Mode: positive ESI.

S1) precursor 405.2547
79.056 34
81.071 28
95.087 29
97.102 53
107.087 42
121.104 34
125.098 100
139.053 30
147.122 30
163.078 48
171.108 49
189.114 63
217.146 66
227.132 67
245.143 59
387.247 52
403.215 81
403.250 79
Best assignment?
By mass alone: 107.087 C8H11+, 97.102 C7H13+, 95.087 C7H11+, 81.071 C6H9+. RT 282 s.

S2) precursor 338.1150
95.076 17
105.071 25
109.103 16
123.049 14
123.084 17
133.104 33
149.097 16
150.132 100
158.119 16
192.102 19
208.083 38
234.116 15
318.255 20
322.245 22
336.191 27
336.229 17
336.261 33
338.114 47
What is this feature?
By mass alone: 109.103 C8H13+. RT 295 s.

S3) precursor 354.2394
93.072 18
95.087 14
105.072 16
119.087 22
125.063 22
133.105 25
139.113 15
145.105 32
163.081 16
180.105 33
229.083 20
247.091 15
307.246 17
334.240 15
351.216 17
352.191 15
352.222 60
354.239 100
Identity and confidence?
By mass alone: 93.072 C7H9+. RT 282 s.

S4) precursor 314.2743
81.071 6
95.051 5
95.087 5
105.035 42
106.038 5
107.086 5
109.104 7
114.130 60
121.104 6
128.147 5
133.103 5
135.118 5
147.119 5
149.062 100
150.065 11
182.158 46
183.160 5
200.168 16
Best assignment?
By mass alone: 95.087 C7H11+, 95.051 C6H7O+, 81.071 C6H9+. RT 282 s.

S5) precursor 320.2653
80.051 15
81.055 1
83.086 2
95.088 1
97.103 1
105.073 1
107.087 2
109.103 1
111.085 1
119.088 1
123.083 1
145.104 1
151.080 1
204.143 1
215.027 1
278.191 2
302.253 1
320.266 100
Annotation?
By mass alone: 109.103 C8H13+, 107.087 C8H11+, 97.103 C7H13+, 83.086 C6H11+, 80.051 C5H6N+. RT 296 s.

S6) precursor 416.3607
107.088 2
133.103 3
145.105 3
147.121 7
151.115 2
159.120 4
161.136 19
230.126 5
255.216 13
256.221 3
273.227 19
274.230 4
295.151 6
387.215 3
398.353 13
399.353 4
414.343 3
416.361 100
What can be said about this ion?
Precursor loses H2O to 398.353. RT 300 s.

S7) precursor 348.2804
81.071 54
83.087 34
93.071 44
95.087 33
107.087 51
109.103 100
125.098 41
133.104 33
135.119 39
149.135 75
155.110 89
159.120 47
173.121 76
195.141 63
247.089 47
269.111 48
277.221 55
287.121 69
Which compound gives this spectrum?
By mass alone: 109.103 C8H13+, 107.087 C8H11+, 95.087 C7H11+, 93.071 C7H9+, 83.087 C6H11+, 81.071 C6H9+. RT 280 s.

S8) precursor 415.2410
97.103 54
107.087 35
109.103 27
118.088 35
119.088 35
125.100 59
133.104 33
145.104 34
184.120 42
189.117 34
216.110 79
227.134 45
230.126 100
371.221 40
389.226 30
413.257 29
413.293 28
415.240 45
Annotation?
By mass alone: 118.088 C5H12NO2+, 107.087 C8H11+, 97.103 C7H13+. RT 292 s.

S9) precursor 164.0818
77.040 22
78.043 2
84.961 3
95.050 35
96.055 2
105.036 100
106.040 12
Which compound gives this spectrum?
Tentative composition C8H10N3O+. Some main peaks are unassigned, so the spectrum may be mixed. RT 276 s.

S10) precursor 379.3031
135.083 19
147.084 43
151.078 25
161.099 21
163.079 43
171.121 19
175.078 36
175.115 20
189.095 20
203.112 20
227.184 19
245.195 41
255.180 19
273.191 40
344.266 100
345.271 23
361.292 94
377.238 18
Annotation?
Precursor loses H2O to 361.292, H2O + NH3 to 344.266. RT 289 s.

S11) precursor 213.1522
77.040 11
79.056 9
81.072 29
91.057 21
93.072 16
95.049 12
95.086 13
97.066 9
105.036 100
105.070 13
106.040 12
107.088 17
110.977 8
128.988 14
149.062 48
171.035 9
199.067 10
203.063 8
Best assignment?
By mass alone: 81.072 C6H9+. RT 281 s.

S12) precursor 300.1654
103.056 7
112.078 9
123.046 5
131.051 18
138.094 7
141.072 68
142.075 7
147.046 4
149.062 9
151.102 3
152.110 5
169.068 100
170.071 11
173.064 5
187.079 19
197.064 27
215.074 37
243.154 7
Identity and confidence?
Ranked ion formulas (unconfirmed): C15H26NO3S+, score 0.12. RT 284 s.

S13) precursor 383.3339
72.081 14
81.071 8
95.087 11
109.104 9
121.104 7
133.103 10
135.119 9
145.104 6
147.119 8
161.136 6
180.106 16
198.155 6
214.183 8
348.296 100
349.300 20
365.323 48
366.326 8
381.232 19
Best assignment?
Tentative composition C27H43O+. This spectrum alone may not be enough to confirm it. RT 293 s.

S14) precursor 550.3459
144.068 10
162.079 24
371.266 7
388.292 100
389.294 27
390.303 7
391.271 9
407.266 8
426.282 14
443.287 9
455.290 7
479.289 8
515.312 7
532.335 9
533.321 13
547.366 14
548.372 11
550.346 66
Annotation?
Precursor loses NH3 to 533.321, C6H10O5 to 388.292. Ranked ion formulas (unconfirmed): C29H48N3O7+, score 0.13. RT 277 s.

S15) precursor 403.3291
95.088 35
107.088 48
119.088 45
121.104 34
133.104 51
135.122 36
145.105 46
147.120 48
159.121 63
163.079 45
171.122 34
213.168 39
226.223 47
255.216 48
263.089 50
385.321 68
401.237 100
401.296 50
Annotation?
Precursor loses H2O to 385.321. RT 307 s.

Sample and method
Organism: Homo sapiens
MS platform: impact
Run details: material: Urine; method: C18 RP-UHPLC, positive mode, Bruker Maxis Impact
Title: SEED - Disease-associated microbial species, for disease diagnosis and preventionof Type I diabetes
